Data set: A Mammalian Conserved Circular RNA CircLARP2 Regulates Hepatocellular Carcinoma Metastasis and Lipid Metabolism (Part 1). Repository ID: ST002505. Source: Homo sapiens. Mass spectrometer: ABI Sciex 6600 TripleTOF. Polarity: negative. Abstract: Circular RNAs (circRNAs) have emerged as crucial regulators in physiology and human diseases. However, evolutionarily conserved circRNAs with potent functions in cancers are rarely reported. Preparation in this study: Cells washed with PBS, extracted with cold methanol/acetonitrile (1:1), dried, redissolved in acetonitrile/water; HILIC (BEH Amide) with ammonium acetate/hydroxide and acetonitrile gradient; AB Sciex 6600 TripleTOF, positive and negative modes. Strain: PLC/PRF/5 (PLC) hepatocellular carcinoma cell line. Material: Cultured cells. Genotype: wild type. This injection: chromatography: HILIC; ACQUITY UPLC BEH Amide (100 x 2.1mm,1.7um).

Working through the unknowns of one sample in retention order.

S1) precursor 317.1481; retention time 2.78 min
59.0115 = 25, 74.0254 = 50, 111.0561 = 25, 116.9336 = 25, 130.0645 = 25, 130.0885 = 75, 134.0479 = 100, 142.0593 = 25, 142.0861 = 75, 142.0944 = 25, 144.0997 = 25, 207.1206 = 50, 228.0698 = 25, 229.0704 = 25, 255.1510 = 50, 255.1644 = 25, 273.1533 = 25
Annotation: Low-mass fragments fit 130.0885 C6H12NO2-, 74.0254 C2H4NO2-. Commonly read as 74.0254 (glycinate), though other structures fit. The spectrum may be mixed.

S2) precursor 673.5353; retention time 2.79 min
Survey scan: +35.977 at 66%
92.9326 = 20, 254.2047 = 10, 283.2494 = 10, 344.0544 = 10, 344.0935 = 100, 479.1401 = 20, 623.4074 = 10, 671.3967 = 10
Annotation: Best ion formula, uncertain: C37H74N2O6P-. This scan alone may not settle the call.

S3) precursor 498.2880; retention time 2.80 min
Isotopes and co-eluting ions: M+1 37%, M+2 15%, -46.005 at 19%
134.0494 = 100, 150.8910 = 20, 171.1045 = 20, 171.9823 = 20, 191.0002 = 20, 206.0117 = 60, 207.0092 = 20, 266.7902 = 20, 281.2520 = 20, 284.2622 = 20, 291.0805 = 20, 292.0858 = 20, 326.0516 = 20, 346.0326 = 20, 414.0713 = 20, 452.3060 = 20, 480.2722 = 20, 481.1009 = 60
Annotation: Best ion formula, uncertain: C26H44NO6S-. This scan alone may not settle the call.

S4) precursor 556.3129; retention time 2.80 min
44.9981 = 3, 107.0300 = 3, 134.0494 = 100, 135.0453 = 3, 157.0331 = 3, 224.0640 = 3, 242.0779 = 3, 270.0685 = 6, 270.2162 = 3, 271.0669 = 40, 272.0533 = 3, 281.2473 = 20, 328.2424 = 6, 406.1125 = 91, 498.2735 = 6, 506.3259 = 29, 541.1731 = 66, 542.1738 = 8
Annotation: Ion formula C26H52ClNO7P-; adduct and structure open. This scan alone may not settle the call. The spectrum may be mixed.

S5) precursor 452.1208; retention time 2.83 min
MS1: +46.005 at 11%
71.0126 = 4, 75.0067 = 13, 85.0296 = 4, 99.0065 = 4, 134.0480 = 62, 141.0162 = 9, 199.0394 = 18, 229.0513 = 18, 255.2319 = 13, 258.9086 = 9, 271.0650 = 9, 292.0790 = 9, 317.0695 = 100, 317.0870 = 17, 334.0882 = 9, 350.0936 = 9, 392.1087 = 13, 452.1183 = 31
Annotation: Unassigned.

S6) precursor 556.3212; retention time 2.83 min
99.0065 = 4, 134.0447 = 4 = C4H8NO4-, 152.9939 = 9, 168.0399 = 4, 224.0706 = 4, 242.0695 = 4 = C8H18ClNO3P-, 255.2363 = 4, 262.7756 = 4, 262.9988 = 4, 266.7768 = 4, 279.2247 = 4, 281.2477 = 100 = C18H33O2-, 282.2383 = 9, 282.2548 = 13, 328.2249 = 13 = C14H35NO5P-, 498.2867 = 21, 506.3202 = 91, 507.3198 = 9
Annotation: Tentatively the lipid LPC 18:1 (C26H52NO7P, [M+Cl]-). This scan alone may not settle the call.

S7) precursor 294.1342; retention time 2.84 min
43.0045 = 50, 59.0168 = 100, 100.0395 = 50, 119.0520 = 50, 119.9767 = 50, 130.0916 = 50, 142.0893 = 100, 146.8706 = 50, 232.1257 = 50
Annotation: Best ion formula, uncertain: C15H20NO5-. This scan alone may not settle the call. Some main peaks are unassigned, so the spectrum may be mixed. The spectrum may be mixed.

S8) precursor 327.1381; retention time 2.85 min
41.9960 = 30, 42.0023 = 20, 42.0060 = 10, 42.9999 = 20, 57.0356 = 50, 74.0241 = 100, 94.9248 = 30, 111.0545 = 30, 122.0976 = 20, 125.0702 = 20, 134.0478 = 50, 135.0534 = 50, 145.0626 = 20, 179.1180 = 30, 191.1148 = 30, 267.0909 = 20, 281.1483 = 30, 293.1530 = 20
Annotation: Low-mass fragments fit 122.0976 C8H12N-, 74.0241 C2H4NO2-, 57.0356 C3H5O-. Commonly read as 74.0241 (glycinate), though other structures fit. Candidate ion formulas, none certain: C15H23N2O4S- (65% of fragment height).

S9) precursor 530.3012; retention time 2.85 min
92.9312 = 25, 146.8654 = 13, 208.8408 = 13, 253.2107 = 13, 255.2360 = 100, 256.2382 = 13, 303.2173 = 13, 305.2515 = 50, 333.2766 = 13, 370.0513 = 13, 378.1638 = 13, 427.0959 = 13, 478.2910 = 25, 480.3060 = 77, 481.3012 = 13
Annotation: Ion formula C24H50ClNO7P-; adduct and structure open. This scan alone may not settle the call.

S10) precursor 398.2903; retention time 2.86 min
74.0314 = 7, 79.9621 = 14, 82.0335 = 14, 92.9285 = 14, 98.0260 = 100 = C4H4NO2-, 114.0149 = 7, 124.0400 = 28 = C6H6NO2-, 134.0430 = 14, 135.0437 = 21 = C8H7O2-, 142.0575 = 7, 150.8807 = 7, 191.0508 = 7, 201.0724 = 7, 207.0094 = 7, 224.9547 = 7, 237.2208 = 21 = C16H29O-, 283.2233 = 7, 352.0364 = 28
Annotation: Tentatively the lipid Cer 22:2;O4 (C22H41NO5, [M-H]-).

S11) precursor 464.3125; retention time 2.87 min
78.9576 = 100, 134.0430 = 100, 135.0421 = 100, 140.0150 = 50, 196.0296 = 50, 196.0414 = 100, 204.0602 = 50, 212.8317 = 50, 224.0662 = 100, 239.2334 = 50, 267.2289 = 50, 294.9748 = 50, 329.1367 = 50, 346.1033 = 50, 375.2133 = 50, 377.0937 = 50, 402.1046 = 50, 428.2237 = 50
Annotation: Best ion formula, uncertain: C23H47NO6P-. This scan alone may not settle the call. The spectrum may be mixed.

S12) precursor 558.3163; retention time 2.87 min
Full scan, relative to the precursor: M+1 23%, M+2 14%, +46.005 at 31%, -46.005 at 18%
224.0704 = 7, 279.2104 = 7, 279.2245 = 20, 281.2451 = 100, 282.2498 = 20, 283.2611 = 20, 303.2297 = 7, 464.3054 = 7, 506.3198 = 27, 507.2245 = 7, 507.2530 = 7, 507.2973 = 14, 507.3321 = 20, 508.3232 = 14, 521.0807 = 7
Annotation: Best ion formula, uncertain: C28H48NO8S-. Another ion of the same compound would help confirm this. Some main peaks are unassigned, so the spectrum may be mixed.

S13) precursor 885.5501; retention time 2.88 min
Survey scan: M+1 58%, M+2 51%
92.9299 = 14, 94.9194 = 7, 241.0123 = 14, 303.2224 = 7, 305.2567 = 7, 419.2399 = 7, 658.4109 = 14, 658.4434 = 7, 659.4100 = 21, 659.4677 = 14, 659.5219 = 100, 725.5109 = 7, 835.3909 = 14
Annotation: Best ion formula, uncertain: C47H82O13P-.

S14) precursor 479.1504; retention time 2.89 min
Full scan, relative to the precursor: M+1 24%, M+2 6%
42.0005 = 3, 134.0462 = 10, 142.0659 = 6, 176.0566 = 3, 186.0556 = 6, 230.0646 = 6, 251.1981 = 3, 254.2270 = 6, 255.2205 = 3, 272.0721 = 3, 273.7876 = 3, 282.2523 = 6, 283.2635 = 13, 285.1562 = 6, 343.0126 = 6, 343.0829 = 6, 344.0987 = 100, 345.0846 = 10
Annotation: Candidate ion formulas, none certain: C22H27N2O8S- (66% of fragment height).

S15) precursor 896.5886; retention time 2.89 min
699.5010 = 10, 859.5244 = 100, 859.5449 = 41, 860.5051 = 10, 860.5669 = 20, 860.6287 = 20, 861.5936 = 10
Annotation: Best ion formula, uncertain: C46H87ClNO13-. Another ion of the same compound would help confirm this.

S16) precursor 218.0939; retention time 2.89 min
74.0242 = 100 = C2H4NO2-, 131.0631 = 100, 143.0625 = 100 = C9H7N2- loss of C2H5NO2, 200.0914 = 100
Annotation: Best ion formula, uncertain: C11H12N3O2-.

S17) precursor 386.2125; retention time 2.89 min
42.0005 = 33, 74.0278 = 67, 111.0606 = 17, 134.0462 = 33 = C4H8NO4-, 208.1654 = 17 = C8H22N3O3-, 216.0768 = 17, 235.1478 = 67 = C10H23N2O2S-, 267.1692 = 67 = C14H23N2O3-, 290.2183 = 33 = C15H32NO2S- loss of C3N2O2, 291.2078 = 100 = C17H27N2O2- loss of CH5NO2S, 291.2270 = 33, 299.1573 = 33, 308.2345 = 50 = C17H30N3O2- loss of CH2O2S, 311.1523 = 67, 340.2311 = 33, 345.1394 = 33, 352.1999 = 33, 352.2210 = 50 = C18H30N3O4- loss of H2S
Annotation: Ion C18H32N3O4S-, likely [M-H]- of C18H33N3O4S; structure open. Class: Carboxylic acids and derivatives. This scan alone may not settle the call.

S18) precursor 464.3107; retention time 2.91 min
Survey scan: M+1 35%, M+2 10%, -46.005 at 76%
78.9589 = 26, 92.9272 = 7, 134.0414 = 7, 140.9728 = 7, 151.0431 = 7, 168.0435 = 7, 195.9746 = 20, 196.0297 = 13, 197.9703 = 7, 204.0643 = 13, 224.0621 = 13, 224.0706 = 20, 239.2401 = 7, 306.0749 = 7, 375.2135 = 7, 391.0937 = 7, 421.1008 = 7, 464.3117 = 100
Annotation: Best ion formula, uncertain: C23H47NO6P-. This scan alone may not settle the call.

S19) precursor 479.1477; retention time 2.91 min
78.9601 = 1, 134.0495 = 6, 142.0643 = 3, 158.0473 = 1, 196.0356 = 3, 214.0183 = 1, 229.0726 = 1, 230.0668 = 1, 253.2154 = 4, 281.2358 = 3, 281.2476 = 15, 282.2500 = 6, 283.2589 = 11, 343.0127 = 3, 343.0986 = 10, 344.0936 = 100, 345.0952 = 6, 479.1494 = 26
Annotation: Best ion formula, uncertain: C30H23O6-. May be an in-source fragment. Some main peaks are unassigned, so the spectrum may be mixed.

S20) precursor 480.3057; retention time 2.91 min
78.9589 = 3, 133.0396 = 3, 134.0463 = 14 = C4H8NO4-, 135.0503 = 3, 142.0626 = 3, 152.9956 = 17 = C3H6O5P-, 157.0262 = 3, 168.0471 = 3, 224.0642 = 3, 242.0738 = 7, 253.2177 = 43 = C16H29O2-, 255.2340 = 45 = C16H31O2-, 282.2547 = 10, 283.2660 = 59 = C18H35O2-, 284.2720 = 10, 344.0936 = 100, 345.0978 = 66, 346.0983 = 10
Annotation: Ion C23H47NO7P-, likely [M-H]- of C23H48NO7P; structure open. This scan alone may not settle the call. The spectrum may be mixed.
Chance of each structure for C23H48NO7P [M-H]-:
CCCCCCCCCCCCCCCC(=O)OCC(O)COP(=O)(O)OCCN(C)C 0.28
CCCCCCCCCCCCCCCC(=O)OC(COCC)COP(=O)(O)OCCN 0.09
CCCCCCCCCCCCCCCC(=O)OCC(CO)OP(=O)(O)OCCN(C)C 0.03
something else 0.60

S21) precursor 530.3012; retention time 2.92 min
152.9973 = 20, 224.0621 = 10, 253.2154 = 100 = C16H29O2-, 255.2340 = 98 = C16H31O2-, 256.2385 = 10, 267.2336 = 10 = C17H31O2-, 305.2470 = 20, 478.2855 = 20, 480.3096 = 50, 481.2617 = 50, 481.2771 = 10
Annotation: Tentatively the lipid LPC 16:0 (C24H50NO7P, [M+Cl]-).

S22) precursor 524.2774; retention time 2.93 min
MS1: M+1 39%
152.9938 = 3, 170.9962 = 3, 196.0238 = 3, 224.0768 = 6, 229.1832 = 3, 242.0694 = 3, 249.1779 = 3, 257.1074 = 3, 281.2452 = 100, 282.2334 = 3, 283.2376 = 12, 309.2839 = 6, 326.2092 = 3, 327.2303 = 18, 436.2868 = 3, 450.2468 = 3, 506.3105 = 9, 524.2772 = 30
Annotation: Best ion formula, uncertain: C27H43NO7P-. This scan alone may not settle the call. Some main peaks are unassigned, so the spectrum may be mixed.

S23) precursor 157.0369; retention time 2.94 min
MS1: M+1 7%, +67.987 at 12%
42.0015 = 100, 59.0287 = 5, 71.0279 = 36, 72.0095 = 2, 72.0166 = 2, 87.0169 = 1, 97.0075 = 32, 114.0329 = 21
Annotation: Ion formula C4H5N4O3-; adduct and structure open. This scan alone may not settle the call. Some main peaks are unassigned, so the spectrum may be mixed.

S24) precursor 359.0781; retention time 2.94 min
42.9972 = 10, 72.9917 = 39 = C2HO3-, 119.0506 = 10 = C8H7O-, 124.0119 = 10, 147.0394 = 10, 149.0225 = 19, 150.0362 = 29, 151.0413 = 100 = C8H7O3-, 164.0708 = 10, 166.0204 = 10, 186.0537 = 19, 253.0857 = 39 = C16H13O3-, 269.0467 = 19 = C15H9O5- loss of C3H6O3, 269.0790 = 19, 297.0686 = 29, 302.9290 = 19, 304.9156 = 19, 315.0784 = 19
Annotation: Best ion formula, uncertain: C18H15O8-.

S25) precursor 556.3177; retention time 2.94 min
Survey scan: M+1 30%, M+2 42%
168.0416 = 2, 224.0663 = 2, 242.0694 = 2, 279.2317 = 4 = C18H31O2-, 281.2499 = 100 = C18H33O2-, 282.2382 = 2, 282.2523 = 7, 303.2274 = 9, 304.2364 = 2, 331.2612 = 4, 450.2856 = 2, 500.2865 = 4 = C23H48ClNO6P- loss of C3H4O, 504.3080 = 2, 504.7214 = 2, 506.3169 = 89, 507.3196 = 7, 507.3418 = 4 = C26H52O7P- loss of ClN, 556.3145 = 2 = precursor
Annotation: Tentatively the lipid LPC 18:1 (C26H52NO7P, [M+Cl]-).
